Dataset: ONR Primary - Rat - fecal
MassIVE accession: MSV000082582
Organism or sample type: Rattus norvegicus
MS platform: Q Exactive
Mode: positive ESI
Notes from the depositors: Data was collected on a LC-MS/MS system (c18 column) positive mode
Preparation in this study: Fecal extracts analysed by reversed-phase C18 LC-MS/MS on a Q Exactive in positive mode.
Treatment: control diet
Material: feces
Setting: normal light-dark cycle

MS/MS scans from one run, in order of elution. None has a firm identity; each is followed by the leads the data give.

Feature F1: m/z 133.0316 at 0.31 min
56.965 4
57.034 5 C3H5O+ (C2H4OS lost)
58.066 7
58.995 6 C2H3S+ (C3H6O2 lost)
59.073 5
61.011 60 C2H5S+ (C3H4O2 lost)
70.066 7
72.938 10
74.024 7
75.027 6 C3H7S+ (C2H2O2 lost)
82.014 8
85.011 7 C4H5S+ (CH4O2 lost)
85.029 14 C4H5O2+ (CH4S lost)
86.097 7
87.026 100 C4H7S+ (CH2O2 lost)
90.055 5
92.900 4
100.024 40
101.025 11
102.022 8
105.000 5 C3H5O2S+ (C2H4 lost)
105.037 5 C4H9OS+ (CO lost)
114.092 7
118.035 13
119.019 5
119.036 4
123.079 5
133.032 47 C5H9O2S+ (precursor)
Annotation?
Best ion formula, uncertain: C5H9O2S+.
Chance of each structure for C5H8O2S [M+H]+: 3-methylsulfanyloxolan-2-one, CSC1CCOC1=O (0.56) | not listed (0.44)

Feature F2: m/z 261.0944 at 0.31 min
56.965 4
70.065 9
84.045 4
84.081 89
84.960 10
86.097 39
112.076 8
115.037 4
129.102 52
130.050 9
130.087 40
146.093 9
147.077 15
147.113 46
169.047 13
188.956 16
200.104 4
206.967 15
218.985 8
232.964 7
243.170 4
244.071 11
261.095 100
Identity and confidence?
Low-mass fragments fit 130.087 C6H12NO2+, 130.050 C5H8NO3+, 129.102 C6H13N2O+, 112.076 C6H10NO+, 86.097 C5H12N+, 84.081 C5H10N+, 70.065 C4H8N+. Possible markers: 86.097 (leucine or isoleucine immonium), 84.081 (lysine or pipecolate immonium). No formula scored well. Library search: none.

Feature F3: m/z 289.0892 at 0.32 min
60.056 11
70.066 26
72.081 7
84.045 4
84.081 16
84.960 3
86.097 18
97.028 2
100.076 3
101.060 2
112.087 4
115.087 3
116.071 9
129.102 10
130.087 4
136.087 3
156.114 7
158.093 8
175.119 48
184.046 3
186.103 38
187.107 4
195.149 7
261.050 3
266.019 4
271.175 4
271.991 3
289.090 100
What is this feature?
Low-mass fragments fit 136.087 C7H10N3+, 116.071 C5H10NO2+, 115.087 C5H11N2O+, 112.087 C5H10N3+, 100.076 C5H10NO+, 86.097 C5H12N+, 84.081 C5H10N+, 84.045 C4H6NO+, 72.081 C4H10N+, 70.066 C4H8N+. Possible markers: 86.097 (leucine or isoleucine immonium), 84.081 (lysine or pipecolate immonium), 70.066 (proline immonium). No formula scored well. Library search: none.

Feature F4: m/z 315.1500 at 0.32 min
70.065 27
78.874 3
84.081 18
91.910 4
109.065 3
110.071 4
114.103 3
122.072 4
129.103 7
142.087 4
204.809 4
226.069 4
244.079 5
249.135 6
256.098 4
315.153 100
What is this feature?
Low-mass fragments fit 142.087 C7H12NO2+, 129.103 C6H13N2O+, 114.103 C5H12N3+, 110.071 C5H8N3+, 109.065 C7H9O+, 84.081 C5H10N+, 70.065 C4H8N+. Possible markers: 110.071 (histidine immonium), 84.081 (lysine or pipecolate immonium), 70.065 (proline immonium). No formula scored well. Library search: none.

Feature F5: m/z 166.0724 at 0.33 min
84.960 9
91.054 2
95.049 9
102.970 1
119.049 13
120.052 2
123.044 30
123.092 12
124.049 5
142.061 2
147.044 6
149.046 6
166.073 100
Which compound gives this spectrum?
Best ion formula, uncertain: C6H8N5O+.

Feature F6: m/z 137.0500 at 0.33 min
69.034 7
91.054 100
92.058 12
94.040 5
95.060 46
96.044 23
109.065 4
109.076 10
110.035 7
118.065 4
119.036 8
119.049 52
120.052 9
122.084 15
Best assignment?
No formula scored well. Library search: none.

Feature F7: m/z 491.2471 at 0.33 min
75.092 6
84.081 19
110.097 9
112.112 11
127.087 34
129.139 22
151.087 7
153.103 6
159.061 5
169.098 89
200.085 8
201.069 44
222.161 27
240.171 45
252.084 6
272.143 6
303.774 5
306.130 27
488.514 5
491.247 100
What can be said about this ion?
Low-mass fragments fit 169.098 C8H13N2O2+, 153.103 C8H13N2O+, 129.139 C7H17N2+, 127.087 C6H11N2O+, 112.112 C7H14N+, 110.097 C7H12N+, 84.081 C5H10N+, 75.092 C3H11N2+. Possible markers: 84.081 (lysine or pipecolate immonium). No formula scored well. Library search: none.

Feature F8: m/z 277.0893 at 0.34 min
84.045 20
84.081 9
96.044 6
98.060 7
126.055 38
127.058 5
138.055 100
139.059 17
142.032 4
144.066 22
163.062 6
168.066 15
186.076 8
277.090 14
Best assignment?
Best ion formula, uncertain: C9H18NaO8+. Another ion of the same compound would help confirm this. Some main peaks are unassigned, so the spectrum may be mixed.
